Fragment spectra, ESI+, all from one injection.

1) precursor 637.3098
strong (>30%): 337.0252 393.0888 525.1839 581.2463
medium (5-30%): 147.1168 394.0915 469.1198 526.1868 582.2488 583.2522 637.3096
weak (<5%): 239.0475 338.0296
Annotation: Losses from the precursor: C4H8 to 581.2463. Low-mass fragments fit 147.1168 C11H15+. Candidate ion formulas, none certain: C33H46N2NaO9+, score 0.22. Retention time: 8.3 min.

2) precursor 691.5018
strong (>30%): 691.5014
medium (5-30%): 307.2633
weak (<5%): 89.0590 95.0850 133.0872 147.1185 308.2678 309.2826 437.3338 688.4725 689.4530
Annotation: Low-mass fragments fit 95.0850 C7H11+, 89.0590 C4H9O2+. Commonly read as 89.0590 (polyethylene glycol unit), though other structures fit. Retention time: 8.5 min.

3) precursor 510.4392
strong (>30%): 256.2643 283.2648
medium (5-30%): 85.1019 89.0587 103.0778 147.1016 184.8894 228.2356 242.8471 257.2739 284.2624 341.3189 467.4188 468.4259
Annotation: Losses from the precursor: C2H2O to 468.4259. Low-mass fragments fit 147.1016 C7H15O3+. Retention time: 8.6 min.

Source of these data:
Source given for the study: Marine Sediment
Acquired on: impact
Run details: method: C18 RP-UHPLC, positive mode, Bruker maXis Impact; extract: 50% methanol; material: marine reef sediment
Dataset: SEED Sediment Samples Dec 2018
Keywords: Marine Sediment, Reef, Soil
Accession: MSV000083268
